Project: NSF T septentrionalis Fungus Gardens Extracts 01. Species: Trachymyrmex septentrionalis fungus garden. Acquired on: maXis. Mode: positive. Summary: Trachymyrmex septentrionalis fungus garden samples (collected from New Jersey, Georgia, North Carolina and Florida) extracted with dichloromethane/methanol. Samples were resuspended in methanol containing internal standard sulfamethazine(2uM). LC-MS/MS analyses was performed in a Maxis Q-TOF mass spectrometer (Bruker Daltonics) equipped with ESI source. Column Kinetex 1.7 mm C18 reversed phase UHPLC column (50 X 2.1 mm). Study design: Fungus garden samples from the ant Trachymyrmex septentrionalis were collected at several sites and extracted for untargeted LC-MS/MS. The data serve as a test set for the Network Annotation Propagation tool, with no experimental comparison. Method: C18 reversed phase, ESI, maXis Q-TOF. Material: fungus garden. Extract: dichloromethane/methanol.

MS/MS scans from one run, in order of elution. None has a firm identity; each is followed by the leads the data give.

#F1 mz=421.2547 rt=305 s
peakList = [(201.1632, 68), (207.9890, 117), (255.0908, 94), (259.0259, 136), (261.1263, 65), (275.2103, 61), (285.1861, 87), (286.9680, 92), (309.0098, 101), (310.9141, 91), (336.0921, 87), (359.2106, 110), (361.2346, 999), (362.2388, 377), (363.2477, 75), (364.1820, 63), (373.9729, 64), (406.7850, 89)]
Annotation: Precursor loses C2H4O2 to 361.2346. The ion is C22H38NaO6+. A better scan would help confirm this.

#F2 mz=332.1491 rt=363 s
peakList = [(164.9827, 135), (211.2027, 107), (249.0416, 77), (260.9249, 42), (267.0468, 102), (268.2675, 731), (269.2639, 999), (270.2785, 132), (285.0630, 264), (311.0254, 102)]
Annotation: Tentative composition C18H22NO5+. This ion alone may not settle the call. Some main peaks are unassigned, so the spectrum may be mixed.

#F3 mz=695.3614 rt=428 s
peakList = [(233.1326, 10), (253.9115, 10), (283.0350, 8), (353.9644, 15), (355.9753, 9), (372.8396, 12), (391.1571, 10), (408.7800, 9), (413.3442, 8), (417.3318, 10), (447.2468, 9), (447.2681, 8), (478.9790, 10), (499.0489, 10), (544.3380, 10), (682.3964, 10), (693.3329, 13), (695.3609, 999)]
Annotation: The ion is C34H56NaO13+. This ion alone may not settle the call.

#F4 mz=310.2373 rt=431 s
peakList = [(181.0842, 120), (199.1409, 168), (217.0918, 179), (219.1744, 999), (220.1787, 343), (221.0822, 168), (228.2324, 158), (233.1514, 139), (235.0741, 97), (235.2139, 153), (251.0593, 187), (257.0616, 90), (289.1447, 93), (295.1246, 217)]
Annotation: Precursor loses C3H9NO2 to 219.1744. Tentative composition C18H32NO3+.

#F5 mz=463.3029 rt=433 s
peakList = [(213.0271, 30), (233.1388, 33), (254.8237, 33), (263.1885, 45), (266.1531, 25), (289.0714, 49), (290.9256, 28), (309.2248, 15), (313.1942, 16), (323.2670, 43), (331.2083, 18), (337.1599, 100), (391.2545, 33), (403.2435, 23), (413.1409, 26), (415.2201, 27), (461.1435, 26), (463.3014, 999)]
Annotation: Tentative composition C25H44NaO6+. This ion alone may not settle the call.

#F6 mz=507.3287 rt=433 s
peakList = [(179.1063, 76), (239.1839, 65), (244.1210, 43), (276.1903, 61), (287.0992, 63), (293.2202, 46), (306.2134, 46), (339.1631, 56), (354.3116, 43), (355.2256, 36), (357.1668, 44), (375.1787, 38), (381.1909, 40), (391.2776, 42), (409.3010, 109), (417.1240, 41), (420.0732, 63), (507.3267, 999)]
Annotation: Tentative composition C27H48NaO7+. This ion alone may not settle the call.

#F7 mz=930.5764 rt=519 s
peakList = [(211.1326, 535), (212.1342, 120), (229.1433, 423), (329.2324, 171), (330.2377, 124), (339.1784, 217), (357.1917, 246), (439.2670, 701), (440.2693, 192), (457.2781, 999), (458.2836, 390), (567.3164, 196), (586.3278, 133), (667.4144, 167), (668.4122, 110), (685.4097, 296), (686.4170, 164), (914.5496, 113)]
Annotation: Tentative composition C48H84NO16+.

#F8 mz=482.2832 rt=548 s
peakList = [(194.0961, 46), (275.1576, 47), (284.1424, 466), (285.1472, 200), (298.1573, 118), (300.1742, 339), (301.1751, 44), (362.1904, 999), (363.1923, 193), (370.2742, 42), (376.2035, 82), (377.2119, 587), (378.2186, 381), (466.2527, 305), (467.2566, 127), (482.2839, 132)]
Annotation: C36H36N+; most likely C36H35N as [M+H]+. No structure assigned.
Ranked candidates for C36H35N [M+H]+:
- N,4-bis(1-phenylethyl)-N-[4-(1-phenylethyl)phenyl]aniline, CC(c1ccccc1)c1ccc(N(c2ccc(C(C)c3ccccc3)cc2)C(C)c2ccccc2)cc1: 0.17
- other: 0.83

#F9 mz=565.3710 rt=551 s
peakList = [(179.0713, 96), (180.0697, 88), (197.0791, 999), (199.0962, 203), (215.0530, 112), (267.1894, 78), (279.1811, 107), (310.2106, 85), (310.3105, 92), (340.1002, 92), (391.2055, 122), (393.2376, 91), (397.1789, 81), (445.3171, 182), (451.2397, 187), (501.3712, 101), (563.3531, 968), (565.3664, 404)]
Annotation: Tentative composition C30H54NaO8+.

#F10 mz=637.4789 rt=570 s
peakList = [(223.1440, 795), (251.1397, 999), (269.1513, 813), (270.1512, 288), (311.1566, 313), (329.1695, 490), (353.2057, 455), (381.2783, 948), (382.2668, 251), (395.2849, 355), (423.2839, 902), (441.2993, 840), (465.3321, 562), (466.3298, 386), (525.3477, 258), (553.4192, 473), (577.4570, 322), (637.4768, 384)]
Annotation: Precursor loses C2H4O2 to 577.4570. No confident formula. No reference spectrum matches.

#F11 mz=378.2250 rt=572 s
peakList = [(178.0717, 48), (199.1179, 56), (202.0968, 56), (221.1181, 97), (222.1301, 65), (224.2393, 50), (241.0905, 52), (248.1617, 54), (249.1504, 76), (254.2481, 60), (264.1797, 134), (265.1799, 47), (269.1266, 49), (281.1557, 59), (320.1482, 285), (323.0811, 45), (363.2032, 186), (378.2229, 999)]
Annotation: Tentative composition C25H32NS+. A better scan would help confirm this.

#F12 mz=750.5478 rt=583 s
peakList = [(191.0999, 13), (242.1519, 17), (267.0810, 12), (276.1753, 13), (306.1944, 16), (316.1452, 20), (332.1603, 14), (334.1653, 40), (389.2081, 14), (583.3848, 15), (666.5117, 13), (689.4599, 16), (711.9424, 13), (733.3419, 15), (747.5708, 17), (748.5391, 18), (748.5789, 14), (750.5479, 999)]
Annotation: The ion is C41H77NNaO9+. This ion alone may not settle the call.

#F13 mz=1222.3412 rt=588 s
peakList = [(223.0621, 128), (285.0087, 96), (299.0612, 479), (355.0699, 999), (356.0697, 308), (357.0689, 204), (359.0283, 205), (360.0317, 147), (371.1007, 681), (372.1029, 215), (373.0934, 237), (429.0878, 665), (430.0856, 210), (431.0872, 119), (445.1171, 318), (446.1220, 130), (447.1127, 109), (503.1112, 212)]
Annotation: Likely siloxane background ion.

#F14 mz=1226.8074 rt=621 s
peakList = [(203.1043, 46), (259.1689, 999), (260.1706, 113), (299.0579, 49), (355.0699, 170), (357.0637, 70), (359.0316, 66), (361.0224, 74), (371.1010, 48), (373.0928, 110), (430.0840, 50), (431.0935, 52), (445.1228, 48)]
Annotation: Tentative composition C61H109N11NaO13+.

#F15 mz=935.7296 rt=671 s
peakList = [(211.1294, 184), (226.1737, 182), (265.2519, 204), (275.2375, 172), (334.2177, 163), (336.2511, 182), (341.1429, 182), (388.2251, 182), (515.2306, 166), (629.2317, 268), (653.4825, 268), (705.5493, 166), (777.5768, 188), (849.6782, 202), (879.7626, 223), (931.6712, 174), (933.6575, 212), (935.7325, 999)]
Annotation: Tentative composition C57H100NaO8+. This ion alone may not settle the call.

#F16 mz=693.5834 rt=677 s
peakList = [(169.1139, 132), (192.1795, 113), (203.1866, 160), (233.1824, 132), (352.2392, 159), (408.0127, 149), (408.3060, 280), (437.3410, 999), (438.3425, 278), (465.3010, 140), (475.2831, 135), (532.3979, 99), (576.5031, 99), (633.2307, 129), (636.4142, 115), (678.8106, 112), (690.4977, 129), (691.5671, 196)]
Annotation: Tentative composition C46H77O4+. A better scan would help confirm this.

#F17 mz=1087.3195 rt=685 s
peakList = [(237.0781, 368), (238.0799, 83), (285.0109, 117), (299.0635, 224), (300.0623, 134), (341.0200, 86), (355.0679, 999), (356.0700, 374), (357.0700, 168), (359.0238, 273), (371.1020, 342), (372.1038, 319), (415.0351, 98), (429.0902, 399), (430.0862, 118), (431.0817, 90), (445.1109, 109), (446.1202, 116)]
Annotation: Likely siloxane background ion.

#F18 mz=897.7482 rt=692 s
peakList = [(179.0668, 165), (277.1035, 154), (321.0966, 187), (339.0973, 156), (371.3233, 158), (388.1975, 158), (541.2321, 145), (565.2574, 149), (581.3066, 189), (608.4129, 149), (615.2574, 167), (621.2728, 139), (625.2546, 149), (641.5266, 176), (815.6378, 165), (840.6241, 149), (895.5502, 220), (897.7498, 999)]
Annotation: Tentative composition C55H102NaO7+. This ion alone may not settle the call. Some main peaks are unassigned, so the spectrum may be mixed.
